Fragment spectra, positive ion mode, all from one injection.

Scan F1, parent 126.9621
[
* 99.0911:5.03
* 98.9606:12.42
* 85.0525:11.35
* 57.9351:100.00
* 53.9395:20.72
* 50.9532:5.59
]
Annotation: Reads as inorganic or metal-containing ion. Confidence 0.80.

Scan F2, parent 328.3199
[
* 328.3165:17.50
* 295.1230:7.90
* 283.2598:61.18
* 257.1692:8.34
* 254.8647:16.83
* 238.1706:6.25
* 219.2103:7.02
* 193.0920:7.45
* 100.1109:15.04 C6H14N+
* 98.9844:14.50
* 90.0898:14.40
* 72.0813:100.00 C4H10N+
* 57.0698:12.12 C4H9+
* 44.0507:16.83
]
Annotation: Tentative composition C20H42NO2+. This spectrum alone may not be enough to confirm it. Confidence 0.61.
Possible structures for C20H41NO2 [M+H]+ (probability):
0.10 1-(dimethylamino)ethyl hexadecanoate, CCCCCCCCCCCCCCCC(=O)OC(C)N(C)C
0.08 2-(dimethylamino)ethyl hexadecanoate, CCCCCCCCCCCCCCCC(=O)OCCN(C)C
0.82 not listed

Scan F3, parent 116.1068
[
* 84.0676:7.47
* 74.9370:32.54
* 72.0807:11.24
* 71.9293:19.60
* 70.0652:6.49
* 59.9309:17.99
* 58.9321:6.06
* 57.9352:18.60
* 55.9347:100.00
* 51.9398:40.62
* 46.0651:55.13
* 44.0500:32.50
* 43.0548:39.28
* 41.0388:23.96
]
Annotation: Ion formula C6H14NO+; adduct and structure open. Some main peaks are unassigned, so the spectrum may be mixed.

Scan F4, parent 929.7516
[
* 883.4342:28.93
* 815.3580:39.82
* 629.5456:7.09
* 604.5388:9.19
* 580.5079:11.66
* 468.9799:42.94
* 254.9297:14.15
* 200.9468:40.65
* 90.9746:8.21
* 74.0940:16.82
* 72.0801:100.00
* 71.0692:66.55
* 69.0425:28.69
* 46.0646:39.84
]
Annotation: Fragments with one fitting formula: 72.0801 C4H10N+, 46.0646 C2H8N+. Formula: undetermined. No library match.

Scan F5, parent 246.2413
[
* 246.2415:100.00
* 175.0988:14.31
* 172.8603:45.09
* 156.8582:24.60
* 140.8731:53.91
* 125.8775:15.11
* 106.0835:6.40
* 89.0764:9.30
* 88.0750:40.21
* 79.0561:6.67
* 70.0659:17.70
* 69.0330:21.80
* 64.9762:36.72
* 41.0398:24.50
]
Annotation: Fragments with one fitting formula: 88.0750 C4H10NO+, 41.0398 C3H5+. Formula: undetermined. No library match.

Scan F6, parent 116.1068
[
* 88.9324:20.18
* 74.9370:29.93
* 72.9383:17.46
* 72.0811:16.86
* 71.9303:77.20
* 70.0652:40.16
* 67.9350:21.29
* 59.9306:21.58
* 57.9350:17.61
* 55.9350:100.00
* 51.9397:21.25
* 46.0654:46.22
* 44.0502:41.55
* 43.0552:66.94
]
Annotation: Ion formula C6H14NO+; adduct and structure open. Some main peaks are unassigned, so the spectrum may be mixed.

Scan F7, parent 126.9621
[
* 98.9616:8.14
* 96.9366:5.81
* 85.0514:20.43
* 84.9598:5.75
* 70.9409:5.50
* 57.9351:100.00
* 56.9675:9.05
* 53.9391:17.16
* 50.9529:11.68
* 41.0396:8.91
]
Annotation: Reads as inorganic or metal-containing ion. Confidence 0.80.

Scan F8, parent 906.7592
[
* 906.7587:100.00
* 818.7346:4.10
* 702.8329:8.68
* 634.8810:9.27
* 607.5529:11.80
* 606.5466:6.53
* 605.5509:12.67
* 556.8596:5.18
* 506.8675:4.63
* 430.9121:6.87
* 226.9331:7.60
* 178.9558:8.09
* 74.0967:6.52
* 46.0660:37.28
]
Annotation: Fragments with one fitting formula: 74.0967 C4H12N+, 46.0660 C2H8N+. Formula: undetermined. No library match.

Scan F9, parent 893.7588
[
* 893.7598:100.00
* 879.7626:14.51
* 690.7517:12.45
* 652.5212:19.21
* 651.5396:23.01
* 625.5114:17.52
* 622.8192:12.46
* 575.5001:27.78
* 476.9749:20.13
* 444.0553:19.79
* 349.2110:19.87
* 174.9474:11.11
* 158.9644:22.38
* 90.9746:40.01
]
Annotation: Tentative composition C58H101O6+.

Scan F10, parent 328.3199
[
* 328.3190:12.71 C20H42NO2+ (precursor)
* 284.2691:7.09
* 283.2632:42.04 C18H35O2+
* 283.1784:14.49
* 255.9320:8.30
* 205.0206:8.44
* 180.0468:16.02
* 167.8858:9.33
* 156.9827:12.90
* 125.0209:18.53
* 98.9821:17.35
* 95.0473:10.89
* 90.0903:40.14 C4H12NO+
* 72.0811:100.00 C4H10N+
]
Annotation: Tentative composition C20H42NO2+. This spectrum alone may not be enough to confirm it. Confidence 0.61.
Possible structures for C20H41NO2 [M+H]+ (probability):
0.10 1-(dimethylamino)ethyl hexadecanoate, CCCCCCCCCCCCCCCC(=O)OC(C)N(C)C
0.08 2-(dimethylamino)ethyl hexadecanoate, CCCCCCCCCCCCCCCC(=O)OCCN(C)C
0.82 not listed

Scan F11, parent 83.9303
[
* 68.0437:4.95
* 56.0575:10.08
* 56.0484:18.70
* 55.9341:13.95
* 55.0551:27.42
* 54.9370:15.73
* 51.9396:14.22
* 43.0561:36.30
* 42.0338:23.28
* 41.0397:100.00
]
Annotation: Precursor loses CO to 55.9341. Formula: undetermined. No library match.

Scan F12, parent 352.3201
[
* 352.3209:28.08 C22H42NO2+ (precursor)
* 335.2605:7.35
* 307.2664:5.96
* 307.2486:7.98
* 263.2259:6.95
* 151.1453:9.16
* 135.1220:9.47
* 106.9641:7.43
* 90.9762:16.08
* 90.0910:7.90 C4H12NO+
* 83.0861:8.82 C6H11+
* 72.0812:100.00 C4H10N+
* 69.0331:6.38 C4H5O+
* 64.9759:14.40
]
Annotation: Tentative composition C22H42NO2+. Confidence 0.81.

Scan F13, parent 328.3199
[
* 283.2631:35.55 C18H35O2+
* 268.2600:18.95
* 250.7884:9.80
* 241.1523:10.33
* 180.0492:17.40
* 167.8895:9.94
* 109.1000:11.97 C8H13+
* 98.9833:12.60
* 95.0854:34.64 C7H11+
* 90.0917:26.03 C4H12NO+
* 72.0813:100.00 C4H10N+
* 72.0512:16.96
* 57.0685:10.36
* 57.0579:15.20
]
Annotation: Likely formula C20H41NO2 ([M+H]+, ion C20H42NO2+). Confidence 0.82.
Possible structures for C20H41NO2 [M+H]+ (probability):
0.20 2-(dimethylamino)ethyl hexadecanoate, CCCCCCCCCCCCCCCC(=O)OCCN(C)C
0.11 N-(4-hydroxybutyl)hexadecanamide, CCCCCCCCCCCCCCCC(=O)NCCCCO
0.69 not listed

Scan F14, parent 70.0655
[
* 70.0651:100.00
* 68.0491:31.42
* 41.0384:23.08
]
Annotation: Ion formula C4H8N+; adduct and structure open.

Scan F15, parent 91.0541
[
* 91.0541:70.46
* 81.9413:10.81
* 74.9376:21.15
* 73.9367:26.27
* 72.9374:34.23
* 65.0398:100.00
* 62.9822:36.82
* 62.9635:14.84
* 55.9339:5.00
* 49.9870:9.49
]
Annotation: Tentative composition C7H7+. This spectrum alone may not be enough to confirm it.

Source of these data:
Source: Homo sapiens
Acquired on: 6545 Q-TOF LC/MS
Title: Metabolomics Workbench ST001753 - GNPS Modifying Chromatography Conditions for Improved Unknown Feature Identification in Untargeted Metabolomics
